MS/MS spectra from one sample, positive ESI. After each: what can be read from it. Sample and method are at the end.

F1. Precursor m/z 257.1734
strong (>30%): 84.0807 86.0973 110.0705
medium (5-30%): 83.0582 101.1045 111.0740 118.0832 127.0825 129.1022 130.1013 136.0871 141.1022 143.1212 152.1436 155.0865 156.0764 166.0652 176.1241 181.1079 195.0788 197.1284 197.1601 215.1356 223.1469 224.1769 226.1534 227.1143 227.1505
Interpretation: Low-mass fragments fit 152.1436 C10H18N+, 86.0973 C5H12N+, 84.0807 C5H10N+. RT = 104 s

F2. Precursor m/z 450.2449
strong (>30%): 110.0704 [C5H8N3+] 116.0704 [C5H10NO2+] 230.1371 [C11H20NO4+] 366.2022 [C18H28N3O5+] 378.2030 [C19H28N3O5+] 379.6854 380.1884 [C16H30NO9+] 393.6839 396.2122 [C19H30N3O6+] 432.2344 [C19H34N3O8+]
medium (5-30%): 86.0946 [C5H12N+] 104.0518 129.1006 [C6H13N2O+] 164.1065 [C10H14NO+] 194.1182 [C11H16NO2+] 195.1127 [C10H15N2O2+] 207.1162 [C16H15+] 212.1276 [C11H18NO3+] 253.1187 288.1921 [C13H26N3O4+] 320.1536 347.6879 361.6873 367.2055 394.1852 [C15H28N3O9+] 414.2222 [C19H32N3O7+] 419.2193 433.2353
Interpretation: Best ion formula, uncertain: C19H36N3O9+. RT = 104 s.
Ranked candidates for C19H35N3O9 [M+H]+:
CC(C)CC(NCC(=O)C(O)C(O)C(O)CO)C(=O)NCC(=O)NC(C(=O)O)C(C)C (in silico): 6%
CCC(C)C(NCC(=O)C(O)C(O)C(O)CO)C(=O)NCC(=O)NC(C(=O)O)C(C)C (in silico): 4%
none of these: 90%

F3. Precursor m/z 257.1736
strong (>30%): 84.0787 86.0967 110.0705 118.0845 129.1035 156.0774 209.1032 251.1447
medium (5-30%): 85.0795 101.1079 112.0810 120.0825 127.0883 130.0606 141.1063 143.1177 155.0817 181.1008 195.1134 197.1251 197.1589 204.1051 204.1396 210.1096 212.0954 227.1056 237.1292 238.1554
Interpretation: Low-mass fragments fit 101.1079 C5H13N2+, 86.0967 C5H12N+. RT = 106 s

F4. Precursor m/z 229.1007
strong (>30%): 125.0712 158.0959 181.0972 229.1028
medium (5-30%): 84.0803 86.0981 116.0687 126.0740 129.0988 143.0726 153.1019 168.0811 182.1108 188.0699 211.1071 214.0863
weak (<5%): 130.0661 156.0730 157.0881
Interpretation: Neutral losses: CH4S to 181.0972. Low-mass fragments fit 116.0687 C5H10NO2+, 84.0803 C5H10N+. RT = 107 s

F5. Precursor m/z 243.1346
strong (>30%): 84.0426 [C4H6NO+] 86.0965 [C5H12N+] 120.0799 [C8H10N+] 129.0992 130.0490 [C5H8NO3+] 197.1296 [C10H17N2O2+] 225.1252
medium (5-30%): 75.0544 [C2H7N2O+] 81.0334 [C5H5O+] 84.0799 [C5H10N+] 85.0452 85.0559 102.0539 [C4H8NO2+] 113.0698 [C5H9N2O+] 130.0862 [C6H12NO2+] 132.0992 147.1154 194.0845 212.1382 217.1383 221.1105 224.1130 225.1588 226.1373 227.1154 228.1000 239.1493 243.1348 [C11H19N2O4+ (precursor)]
Interpretation: Likely formula C11H18N2O4 ([M+H]+, ion C11H19N2O4+). Class: Carboxylic acids and derivatives. RT = 107 s.
Ranked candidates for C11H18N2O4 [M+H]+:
Pyroglutamylleucine, CC(C)CC(NC(=O)C1CCC(=O)N1)C(=O)O: 19%
PyroglutamylIsoleucine, CCC(C)C(NC(=O)C1CCC(=O)N1)C(=O)O: 6%
2-[(5-oxopyrrolidine-2-carbonyl)amino]hexanoic acid, CCCCC(NC(=O)C1CCC(=O)N1)C(=O)O: 5%
none of these: 70%

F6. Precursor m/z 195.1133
strong (>30%): 195.1134 [C10H15N2O2+ (precursor)]
medium (5-30%): 135.0918 [C8H11N2+] 136.0979 147.0911 [C9H11N2+] 165.1028 [C9H13N2O+] 177.1025 [C10H13N2O+]
weak (<5%): 76.0394 [C2H6NO2+] 80.0483 [C5H6N+] 98.0609 [C5H8NO+] 118.0650 [C8H8N+] 122.0677 123.0637 123.0960 132.0675 135.0421 [C8H7O2+] 139.0842 141.1391 148.0941 149.1082 [C9H13N2+] 150.1120 152.1042 154.0741 159.0909 [C10H11N2+] 160.0937 164.0932 167.1164 [C9H15N2O+] 169.1024 169.1355
Interpretation: Likely formula C10H14N2O2 ([M+H]+, ion C10H15N2O2+). RT = 108 s

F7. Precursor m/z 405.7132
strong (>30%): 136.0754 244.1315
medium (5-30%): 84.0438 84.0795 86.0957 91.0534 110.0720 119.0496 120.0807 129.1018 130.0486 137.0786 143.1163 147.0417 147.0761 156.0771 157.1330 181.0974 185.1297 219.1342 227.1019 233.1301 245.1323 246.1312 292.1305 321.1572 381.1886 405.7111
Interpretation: Low-mass fragments fit 120.0807 C8H10N+, 86.0957 C5H12N+, 84.0795 C5H10N+. RT = 108 s

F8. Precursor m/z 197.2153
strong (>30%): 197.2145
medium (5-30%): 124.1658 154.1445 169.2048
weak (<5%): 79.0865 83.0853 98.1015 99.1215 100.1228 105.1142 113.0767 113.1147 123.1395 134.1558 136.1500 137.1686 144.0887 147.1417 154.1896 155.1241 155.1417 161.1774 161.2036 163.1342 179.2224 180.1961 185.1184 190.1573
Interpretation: Not annotated. RT = 178 s

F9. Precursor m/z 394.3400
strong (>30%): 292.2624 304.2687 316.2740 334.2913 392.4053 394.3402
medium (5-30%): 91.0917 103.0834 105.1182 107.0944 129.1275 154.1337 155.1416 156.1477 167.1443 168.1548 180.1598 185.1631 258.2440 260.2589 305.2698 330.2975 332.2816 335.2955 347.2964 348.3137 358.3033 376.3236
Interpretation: Low-mass fragments fit 167.1443 C11H19O+, 156.1477 C8H18N3+. RT = 179 s

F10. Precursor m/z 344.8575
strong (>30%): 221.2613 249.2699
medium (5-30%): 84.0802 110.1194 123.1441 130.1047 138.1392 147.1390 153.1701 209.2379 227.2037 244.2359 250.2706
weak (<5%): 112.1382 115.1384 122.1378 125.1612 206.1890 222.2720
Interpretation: Low-mass fragments fit 84.0802 C5H10N+. RT = 180 s

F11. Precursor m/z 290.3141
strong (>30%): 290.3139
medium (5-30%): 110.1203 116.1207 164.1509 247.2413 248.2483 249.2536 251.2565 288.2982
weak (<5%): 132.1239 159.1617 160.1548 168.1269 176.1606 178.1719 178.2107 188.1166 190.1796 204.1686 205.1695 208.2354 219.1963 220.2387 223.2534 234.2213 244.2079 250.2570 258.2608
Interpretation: Unknown. RT = 183 s

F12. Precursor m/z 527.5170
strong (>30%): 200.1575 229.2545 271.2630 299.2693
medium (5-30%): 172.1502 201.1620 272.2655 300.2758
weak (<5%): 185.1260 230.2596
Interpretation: Candidate ion formulas, none certain: C32H67N2O3+ (58% of fragment height). RT = 184 s

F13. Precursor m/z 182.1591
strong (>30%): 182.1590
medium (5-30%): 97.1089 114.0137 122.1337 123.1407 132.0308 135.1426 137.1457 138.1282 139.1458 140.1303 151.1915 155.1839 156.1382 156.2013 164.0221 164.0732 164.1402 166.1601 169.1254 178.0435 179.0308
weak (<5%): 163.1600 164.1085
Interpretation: No confident match or formula. RT = 193 s

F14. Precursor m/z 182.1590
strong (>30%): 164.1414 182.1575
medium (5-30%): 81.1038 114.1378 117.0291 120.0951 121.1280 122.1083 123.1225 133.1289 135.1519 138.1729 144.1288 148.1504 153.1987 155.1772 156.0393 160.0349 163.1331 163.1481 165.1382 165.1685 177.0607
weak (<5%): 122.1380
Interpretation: Neutral losses: C2H4O2 to 122.1380. RT = 195 s

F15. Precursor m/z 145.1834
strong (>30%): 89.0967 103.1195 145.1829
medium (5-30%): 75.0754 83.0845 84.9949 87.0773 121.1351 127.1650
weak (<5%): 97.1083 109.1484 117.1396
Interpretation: Unassigned. RT = 196 s

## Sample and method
Species: Citrobacter freundii
MS platform: maXis 4G
Medium: tryptic soy broth
Material: culture supernatant
Extract: solid-phase extraction, methanol eluate
Study: AMG Bloom Attack
